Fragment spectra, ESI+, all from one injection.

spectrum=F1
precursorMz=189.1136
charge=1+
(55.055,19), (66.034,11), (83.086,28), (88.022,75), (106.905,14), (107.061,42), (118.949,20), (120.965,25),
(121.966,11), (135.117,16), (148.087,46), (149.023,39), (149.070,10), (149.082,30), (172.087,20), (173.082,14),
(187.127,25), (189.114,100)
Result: Best ion formula, uncertain: C10H13N4+. Another ion of the same compound would help confirm this. RT 200 s.

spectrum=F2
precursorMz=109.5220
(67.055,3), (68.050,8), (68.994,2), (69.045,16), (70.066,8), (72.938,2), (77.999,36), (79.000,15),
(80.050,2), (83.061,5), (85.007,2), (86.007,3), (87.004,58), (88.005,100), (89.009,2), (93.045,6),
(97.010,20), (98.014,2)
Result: Not annotated. RT 200 s.

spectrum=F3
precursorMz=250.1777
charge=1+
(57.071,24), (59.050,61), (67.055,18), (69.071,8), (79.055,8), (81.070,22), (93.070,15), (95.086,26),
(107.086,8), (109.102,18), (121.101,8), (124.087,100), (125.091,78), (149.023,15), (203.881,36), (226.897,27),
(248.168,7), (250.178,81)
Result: Composition C13H25NNaO2+; not identified further. Another ion of the same compound would help confirm this. RT 195 s.

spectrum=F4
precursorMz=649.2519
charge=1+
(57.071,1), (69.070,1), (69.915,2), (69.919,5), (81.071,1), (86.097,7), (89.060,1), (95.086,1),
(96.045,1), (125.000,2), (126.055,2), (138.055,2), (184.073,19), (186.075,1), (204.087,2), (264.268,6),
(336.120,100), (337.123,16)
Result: [2M+Na]+ of C18H19NO4, probably Coumarin 314, CCOC(=O)c1cc2cc3c4c(c2oc1=O)CCCN4CCC3. Another ion of the same compound would help confirm this. Confidence 0.83. RT 195 s.
Peak assignments: 86.097 C5H12N+; 184.073 C10H11NNaO+; 336.120 C18H19NNaO4+

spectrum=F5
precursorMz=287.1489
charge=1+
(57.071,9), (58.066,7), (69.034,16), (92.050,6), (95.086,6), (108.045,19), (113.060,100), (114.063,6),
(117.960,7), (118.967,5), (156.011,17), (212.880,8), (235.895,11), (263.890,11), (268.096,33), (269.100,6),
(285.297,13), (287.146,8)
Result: [M+H]+ of C14H22O6; best candidate, uncertain: C=C(C)C(=O)OCCOCCOCCOC(=O)C(=C)C. A better scan would help confirm this. Confidence 0.59. RT 197 s.
Chance of each structure for C14H22O6 [M+H]+: C=C(C)C(=O)OCCOCCOCCOC(=O)C(=C)C (59%); none of these (41%)
Peak assignments: 57.071 C4H9+; 69.034 C4H5O+; 95.086 C7H11+; 113.060 C6H9O2+; 287.146 C14H23O6+ (precursor)

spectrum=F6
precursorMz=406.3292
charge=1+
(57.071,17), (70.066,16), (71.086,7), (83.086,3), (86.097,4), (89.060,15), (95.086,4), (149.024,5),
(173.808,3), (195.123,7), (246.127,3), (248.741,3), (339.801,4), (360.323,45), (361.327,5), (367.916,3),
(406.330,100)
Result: Best ion formula, uncertain: C23H45NNaO3+. A better scan would help confirm this. Confidence 0.75. RT 197 s.
Peak assignments: 57.071 C4H9+; 70.066 C4H8N+; 71.086 C5H11+; 83.086 C6H11+; 86.097 C5H12N+; 95.086 C7H11+; 360.323 C22H43NNaO+ (CH2O2 lost); 406.330 C23H45NNaO3+ (precursor)

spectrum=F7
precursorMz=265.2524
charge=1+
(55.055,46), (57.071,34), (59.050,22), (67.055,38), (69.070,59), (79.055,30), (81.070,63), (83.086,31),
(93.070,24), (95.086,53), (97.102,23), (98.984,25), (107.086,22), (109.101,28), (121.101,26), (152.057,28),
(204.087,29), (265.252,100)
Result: Likely formula C18H34O2 ([M+H-H2O]+, ion C18H33O+). Confidence 0.89. RT 200 s.
Peak assignments: 55.055 C4H7+; 57.071 C4H9+; 59.050 C3H7O+; 67.055 C5H7+; 69.070 C5H9+; 79.055 C6H7+; 81.070 C6H9+; 83.086 C6H11+; 93.070 C7H9+; 95.086 C7H11+; 97.102 C7H13+; 107.086 C8H11+; 109.101 C8H13+; 121.101 C9H13+; 265.252 C18H33O+ (precursor)

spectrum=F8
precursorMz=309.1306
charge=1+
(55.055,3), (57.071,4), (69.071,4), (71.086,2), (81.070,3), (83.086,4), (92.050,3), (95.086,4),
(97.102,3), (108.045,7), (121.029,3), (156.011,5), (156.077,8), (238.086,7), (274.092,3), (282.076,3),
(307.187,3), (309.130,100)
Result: [M+Na]+ of C14H22O6; best candidate, uncertain: C=C(C)C(=O)OCCOCCOCCOC(=O)C(=C)C. Another ion of the same compound would help confirm this. Confidence 0.54. RT 199 s.
Peak assignments: 55.055 C4H7+; 57.071 C4H9+; 69.071 C5H9+; 71.086 C5H11+; 81.070 C6H9+; 83.086 C6H11+; 95.086 C7H11+; 97.102 C7H13+; 121.029 C7H5O2+; 309.130 C14H22NaO6+ (precursor)

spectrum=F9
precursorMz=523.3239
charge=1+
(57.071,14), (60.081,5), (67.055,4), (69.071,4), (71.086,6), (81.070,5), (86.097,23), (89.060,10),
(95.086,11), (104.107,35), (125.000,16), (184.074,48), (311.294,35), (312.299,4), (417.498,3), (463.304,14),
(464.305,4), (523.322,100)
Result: Losses from the precursor: C2H4O2 to 463.304. Small ions: 104.107 C5H14NO+, 95.086 C7H11+, 89.060 C4H9O2+, 86.097 C5H12N+, 81.070 C6H9+. RT 201 s.

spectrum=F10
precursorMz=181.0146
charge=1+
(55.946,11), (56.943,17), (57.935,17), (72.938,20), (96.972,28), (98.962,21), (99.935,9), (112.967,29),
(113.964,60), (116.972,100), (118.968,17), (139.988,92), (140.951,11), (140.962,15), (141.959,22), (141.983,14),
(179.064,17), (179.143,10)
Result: Likely inorganic or metal-containing ion. Confidence 0.80. RT 197 s.

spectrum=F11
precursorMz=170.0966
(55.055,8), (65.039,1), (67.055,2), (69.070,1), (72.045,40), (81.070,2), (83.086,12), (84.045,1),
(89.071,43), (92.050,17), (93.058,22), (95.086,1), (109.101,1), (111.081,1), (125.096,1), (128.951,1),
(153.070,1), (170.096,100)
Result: Composition C12H12N+; not identified further. RT 197 s.

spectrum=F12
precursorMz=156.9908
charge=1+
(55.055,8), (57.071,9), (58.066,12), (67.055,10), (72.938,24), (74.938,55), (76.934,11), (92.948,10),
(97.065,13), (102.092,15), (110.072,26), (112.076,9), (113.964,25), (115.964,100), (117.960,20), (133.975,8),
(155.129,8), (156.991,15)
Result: Likely inorganic or metal-containing ion. A better scan would help confirm this. Confidence 0.78. RT 197 s.

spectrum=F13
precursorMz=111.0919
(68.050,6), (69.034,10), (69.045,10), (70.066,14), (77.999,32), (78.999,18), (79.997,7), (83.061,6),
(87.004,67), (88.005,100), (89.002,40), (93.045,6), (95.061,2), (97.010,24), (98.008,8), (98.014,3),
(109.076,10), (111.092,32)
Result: Composition C6H11N2+; not identified further. A better scan would help confirm this. Much of the strong signal is not assigned to this ion. RT 201 s.

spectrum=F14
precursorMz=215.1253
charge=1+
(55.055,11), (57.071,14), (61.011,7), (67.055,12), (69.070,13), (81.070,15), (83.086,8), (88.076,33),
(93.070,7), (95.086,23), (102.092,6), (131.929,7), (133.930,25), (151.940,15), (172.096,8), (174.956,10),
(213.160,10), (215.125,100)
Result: No confident match or formula. RT 198 s.

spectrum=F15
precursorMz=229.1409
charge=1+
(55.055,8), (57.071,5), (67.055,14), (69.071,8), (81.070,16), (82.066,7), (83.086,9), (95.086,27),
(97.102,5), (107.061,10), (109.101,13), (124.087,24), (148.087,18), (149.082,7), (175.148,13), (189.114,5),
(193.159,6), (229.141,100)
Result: Likely formula C10H22O4 ([M+Na]+, ion C10H22NaO4+). Another ion of the same compound would help confirm this. Confidence 0.84. RT 201 s.
Peak assignments: 55.055 C4H7+; 57.071 C4H9+; 67.055 C5H7+; 69.071 C5H9+; 81.070 C6H9+; 83.086 C6H11+; 95.086 C7H11+; 97.102 C7H13+; 109.101 C8H13+; 149.082 C6H13O4+ (C4H9Na lost); 229.141 C10H22NaO4+ (precursor)

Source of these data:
Species: Mus musculus
Instrument: Q Exactive
Sample: method: C8 column, positive mode, Q Exactive; run type: standard
Dataset: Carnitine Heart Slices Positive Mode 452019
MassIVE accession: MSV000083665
